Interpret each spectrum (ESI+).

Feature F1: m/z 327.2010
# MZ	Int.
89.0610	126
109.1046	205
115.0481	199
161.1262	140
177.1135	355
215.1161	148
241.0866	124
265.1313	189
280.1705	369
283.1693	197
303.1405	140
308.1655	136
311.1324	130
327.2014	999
Ion formula probably C14H31O8+. tR 2.1 min.

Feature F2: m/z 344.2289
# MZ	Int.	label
89.0600	67	C4H9O2+
134.0912	76
163.0767	169
171.1457	79
175.1018	59
181.0460	72
185.0822	122
193.0480	71
243.0727	72
264.1386	57
283.1699	57
327.1544	59
327.1983	999	C14H31O8+ (loss of NH3)
328.2119	164
[M+NH4]+ of C14H30O8; best candidate, uncertain: heptaethylene glycol, OCCOCCOCCOCCOCCOCCOCCO. A better scan would help confirm this. tR 2.1 min.
Ranked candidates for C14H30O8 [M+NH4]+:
  heptaethylene glycol, OCCOCCOCCOCCOCCOCCOCCO 0.55
  not listed 0.45

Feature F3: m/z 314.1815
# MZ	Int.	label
103.0364	134
106.0456	38
115.0774	44
133.0871	59
149.0594	426	C9H9O2+
163.0989	110
175.0966	41
177.1141	44
251.1525	65
269.1492	80
279.1427	62	C12H23O7+ (loss of H2O + NH3)
297.1548	999	C12H25O8+ (loss of NH3)
298.1579	133
314.1798	70	precursor
Ion C12H28NO8+, likely [M+NH4]+ of C12H24O8; structure open. A better scan would help confirm this. tR 2.1 min.

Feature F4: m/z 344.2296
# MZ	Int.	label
133.0845	145	C6H13O3+
163.0789	201
164.0757	56
171.9898	50
173.0493	67
175.1203	65
181.0463	48
185.0835	100
207.0720	50
240.0490	55
283.1772	74
327.2011	999	C14H31O8+ (loss of NH3)
328.2125	72
344.2247	218	precursor
[M+NH4]+ of C14H30O8; best candidate, uncertain: heptaethylene glycol, OCCOCCOCCOCCOCCOCCOCCO. A better scan would help confirm this. tR 2.1 min.
Ranked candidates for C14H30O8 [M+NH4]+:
  heptaethylene glycol, OCCOCCOCCOCCOCCOCCOCCO 0.55
  not listed 0.45

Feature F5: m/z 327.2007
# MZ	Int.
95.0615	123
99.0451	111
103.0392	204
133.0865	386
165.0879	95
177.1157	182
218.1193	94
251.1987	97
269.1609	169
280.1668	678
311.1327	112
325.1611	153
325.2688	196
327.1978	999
Ion formula probably C14H31O8+. tR 2.1 min.

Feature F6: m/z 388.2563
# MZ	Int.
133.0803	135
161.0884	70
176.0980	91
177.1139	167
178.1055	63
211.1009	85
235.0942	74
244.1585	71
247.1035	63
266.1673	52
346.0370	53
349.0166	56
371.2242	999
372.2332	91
Ion formula probably C20H35N3NaO3+. A better scan would help confirm this. tR 2.1 min.

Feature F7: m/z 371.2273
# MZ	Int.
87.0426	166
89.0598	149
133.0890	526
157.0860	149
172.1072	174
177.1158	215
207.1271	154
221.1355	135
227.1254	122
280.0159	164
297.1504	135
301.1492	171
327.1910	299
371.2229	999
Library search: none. Formula: undetermined. Small ions: 89.0598 C4H9O2+, 87.0426 C4H7O2+. tR 2.1 min.

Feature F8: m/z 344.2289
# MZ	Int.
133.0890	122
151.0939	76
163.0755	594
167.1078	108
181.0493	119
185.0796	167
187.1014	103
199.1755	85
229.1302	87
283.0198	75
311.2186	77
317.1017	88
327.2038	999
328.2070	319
Ion formula probably C14H34NO8+. A better scan would help confirm this. tR 2.2 min.

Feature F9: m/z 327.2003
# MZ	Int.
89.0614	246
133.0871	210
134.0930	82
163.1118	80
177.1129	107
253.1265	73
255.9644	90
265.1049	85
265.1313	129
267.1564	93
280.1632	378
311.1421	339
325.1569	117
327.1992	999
Ion formula probably C14H31O8+. tR 2.2 min.

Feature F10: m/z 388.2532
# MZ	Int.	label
89.0588	109	C4H9O2+ (piece *CCOCCO)
133.0874	70
149.0221	135	C8H5O3+
151.0762	122	C9H11O2+
168.0869	94	C5H14NO5+
177.1121	299	C8H17O4+ (piece *CCOCCOCCOCCO)
193.0491	72
293.1734	87
331.2112	57
353.1414	101
369.1664	75
371.2256	999	C16H35O9+ (loss of NH3)
372.2274	175
388.2561	412	precursor
Likely Octaethylene glycol, OCCOCCOCCOCCOCCOCCOCCOCCO (C16H34O9, [M+NH4]+). Class: Organooxygen compounds. tR 2.2 min.
Ranked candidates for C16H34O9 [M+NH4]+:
  Octaethylene glycol, OCCOCCOCCOCCOCCOCCOCCOCCO 0.85
  not listed 0.15

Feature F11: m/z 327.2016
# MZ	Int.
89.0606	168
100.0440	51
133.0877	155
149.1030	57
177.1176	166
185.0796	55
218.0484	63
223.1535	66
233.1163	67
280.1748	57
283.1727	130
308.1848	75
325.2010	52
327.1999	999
Ion formula probably C14H31O8+. May be an in-source fragment. tR 2.2 min.

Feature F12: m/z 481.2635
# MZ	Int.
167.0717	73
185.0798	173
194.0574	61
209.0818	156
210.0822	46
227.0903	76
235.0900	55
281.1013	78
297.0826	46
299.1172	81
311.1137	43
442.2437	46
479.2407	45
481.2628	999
Ion formula probably C20H42NaO11+. This ion alone may not settle the call. tR 2.2 min.

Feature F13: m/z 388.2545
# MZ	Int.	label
89.0588	119
133.0825	95
171.1016	55	C9H15O3+
177.1073	59
195.1223	63
207.0582	74
309.2000	53
328.1964	70	C17H27N3NaO2+ (loss of C3H8O)
345.1487	62
353.2312	55
371.2306	999	C20H32N2NaO3+ (loss of NH3)
372.2359	181
386.2006	59
388.2570	400	precursor
Likely CCOC(=O)N1CCCC(N2CCC(C(=O)NC3(C)CCC3)CC2)CC1 (C20H35N3O3, [M+Na]+). tR 2.2 min.
Ranked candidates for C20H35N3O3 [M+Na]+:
  CCOC(=O)N1CCCC(N2CCC(C(=O)NC3(C)CCC3)CC2)CC1 0.79
  not listed 0.21

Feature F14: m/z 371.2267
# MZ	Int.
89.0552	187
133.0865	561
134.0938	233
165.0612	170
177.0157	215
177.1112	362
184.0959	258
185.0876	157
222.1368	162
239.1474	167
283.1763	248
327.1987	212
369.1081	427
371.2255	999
Composition C16H35O9+; not identified further. tR 2.2 min.

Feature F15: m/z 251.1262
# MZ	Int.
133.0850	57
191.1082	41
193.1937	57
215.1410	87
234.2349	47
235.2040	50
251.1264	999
Ion formula probably C12H20NaO4+. A better scan would help confirm this. tR 2.2 min.

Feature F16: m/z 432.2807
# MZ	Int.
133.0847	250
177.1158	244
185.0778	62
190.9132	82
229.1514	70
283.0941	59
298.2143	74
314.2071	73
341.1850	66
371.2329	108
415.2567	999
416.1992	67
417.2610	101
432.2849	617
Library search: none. Tentative formulas, best first: C22H39N3NaO4+ (80% of fragment height). Precursor loses NH3 to 415.2567. tR 2.2 min.

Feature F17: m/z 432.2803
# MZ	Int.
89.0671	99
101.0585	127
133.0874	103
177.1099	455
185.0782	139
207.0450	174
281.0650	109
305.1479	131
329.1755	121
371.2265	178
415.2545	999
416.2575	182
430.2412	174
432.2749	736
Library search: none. Formula: undetermined. Precursor loses NH3 to 415.2545. tR 2.2 min.

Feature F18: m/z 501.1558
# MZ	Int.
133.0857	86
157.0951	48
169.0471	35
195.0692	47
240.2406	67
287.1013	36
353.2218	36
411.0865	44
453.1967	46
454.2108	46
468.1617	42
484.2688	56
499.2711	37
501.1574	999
Ion formula probably C20H30NaO13+. A better scan would help confirm this. tR 2.2 min.

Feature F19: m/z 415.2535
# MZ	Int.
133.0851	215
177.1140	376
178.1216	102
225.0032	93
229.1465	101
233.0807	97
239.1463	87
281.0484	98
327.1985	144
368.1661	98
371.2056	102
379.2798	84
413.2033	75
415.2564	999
Ion formula probably C18H39O10+. tR 2.2 min.

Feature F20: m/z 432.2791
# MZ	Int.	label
89.0565	77
98.9840	60
130.0559	62
133.0854	256	C6H13O3+
163.0351	64
177.1144	136
207.1399	61
283.1731	67	C12H27O7+
327.1940	61
372.2101	84
397.2488	61
415.2518	902	C18H39O10+ (loss of NH3)
416.2470	143	C17H38NO10+ (loss of CH4)
432.2797	999	precursor
Ion formula probably C18H42NO10+. This ion alone may not settle the call. tR 2.3 min.

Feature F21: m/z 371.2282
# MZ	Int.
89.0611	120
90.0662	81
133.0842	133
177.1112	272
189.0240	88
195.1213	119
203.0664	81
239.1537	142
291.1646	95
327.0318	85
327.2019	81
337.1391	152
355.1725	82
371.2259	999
Ion formula probably C16H35O9+. tR 2.3 min.

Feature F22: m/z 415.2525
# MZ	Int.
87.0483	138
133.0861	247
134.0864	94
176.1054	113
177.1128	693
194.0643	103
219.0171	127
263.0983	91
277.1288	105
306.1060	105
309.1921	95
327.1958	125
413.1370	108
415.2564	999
Likely Nonaethylene glycol, OCCOCCOCCOCCOCCOCCOCCOCCOCCO (C18H38O10, [M+H]+). tR 2.3 min.

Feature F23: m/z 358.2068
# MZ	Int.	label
103.0387	71	C4H7O3+
152.0931	120	C6H10N5+
163.0751	133	C10H11O2+
175.0985	82	C9H11N4+
191.0894	96
243.1345	100	C11H19N2O4+
248.0555	112
279.1337	100	C14H19N2O4+ (loss of CH9N3O)
280.1435	77
295.1963	87
323.1688	387	C15H23N4O4+ (loss of H2O + NH3)
341.1796	999	C15H25N4O5+ (loss of NH3)
342.1725	134
358.2029	326
Ion C15H28N5O5+, likely [M+H]+ of C15H27N5O5; structure open. A better scan would help confirm this. tR 2.3 min.
Ranked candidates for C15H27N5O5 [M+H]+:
  CC(C)=CCN(CC1CCOC1)C(=N[N+](=O)[O-])N(C)CC(N)C(=O)O 0.11
  not listed 0.89

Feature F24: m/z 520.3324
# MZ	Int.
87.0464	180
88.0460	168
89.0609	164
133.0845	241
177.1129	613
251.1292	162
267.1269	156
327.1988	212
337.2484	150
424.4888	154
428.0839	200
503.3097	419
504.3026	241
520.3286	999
Ion formula probably C22H50NO12+. tR 2.3 min.

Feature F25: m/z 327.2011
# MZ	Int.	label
89.0602	138	C4H9O2+
133.0852	440	C6H13O3+
169.1361	33
177.1095	204
178.1147	115
195.1187	45
221.1431	81
250.0784	42
266.0623	50
280.1588	59
283.1738	45	C12H27O7+ (loss of C2H4O)
311.1435	43
325.1533	47
327.2024	999	precursor
[M+H]+ of C14H30O8; best candidate, uncertain: heptaethylene glycol, OCCOCCOCCOCCOCCOCCOCCO. A better scan would help confirm this. tR 2.3 min.
Ranked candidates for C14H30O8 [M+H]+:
  heptaethylene glycol, OCCOCCOCCOCCOCCOCCOCCO 0.56
  not listed 0.44

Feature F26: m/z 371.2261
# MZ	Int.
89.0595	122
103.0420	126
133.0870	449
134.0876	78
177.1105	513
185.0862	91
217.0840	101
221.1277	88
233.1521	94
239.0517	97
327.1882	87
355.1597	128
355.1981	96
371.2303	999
Ion formula probably C16H35O9+. tR 2.3 min.

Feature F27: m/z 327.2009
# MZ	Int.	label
89.0581	87
111.0853	10
133.0848	150	C6H13O3+
175.1053	13
177.1133	137	C8H17O4+
195.1185	23
221.1399	79
239.1479	41	C10H23O6+ (loss of C4H8O2)
240.1509	14
283.1769	45	C12H27O7+ (loss of C2H4O)
309.1924	15	C14H29O7+ (loss of H2O)
311.1752	14
325.2804	11
327.2016	999	precursor
[M+H]+ of C14H30O8; best candidate, uncertain: heptaethylene glycol, OCCOCCOCCOCCOCCOCCOCCO. Class: Organooxygen compounds. A better scan would help confirm this. tR 2.3 min.
Ranked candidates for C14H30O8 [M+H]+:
  heptaethylene glycol, OCCOCCOCCOCCOCCOCCOCCO 0.57
  not listed 0.43

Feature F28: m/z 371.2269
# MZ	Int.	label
89.0607	138	C4H9O2+
110.0718	102
124.0871	86
133.0868	416	C6H13O3+
155.0695	103	C8H11O3+
164.1087	73
177.1118	462	C8H17O4+
178.1328	73
221.1359	190
265.1652	145	C12H25O6+
336.1530	80
337.1440	80
369.2043	100
371.2262	999	precursor
Composition C16H35O9+; not identified further. A better scan would help confirm this. tR 2.3 min.

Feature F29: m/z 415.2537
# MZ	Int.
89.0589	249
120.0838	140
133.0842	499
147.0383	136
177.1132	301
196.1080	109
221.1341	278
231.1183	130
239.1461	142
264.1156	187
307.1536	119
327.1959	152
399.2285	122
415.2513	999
Composition C18H39O10+; not identified further. tR 2.3 min.

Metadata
Organism or sample type: Homo sapiens
Instrument: maXis
Preparation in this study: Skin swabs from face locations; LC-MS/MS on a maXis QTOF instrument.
This injection: treatment: Colgate facial cleanser; material: facial skin swab; time: day 1, 24 hours after first use
Title: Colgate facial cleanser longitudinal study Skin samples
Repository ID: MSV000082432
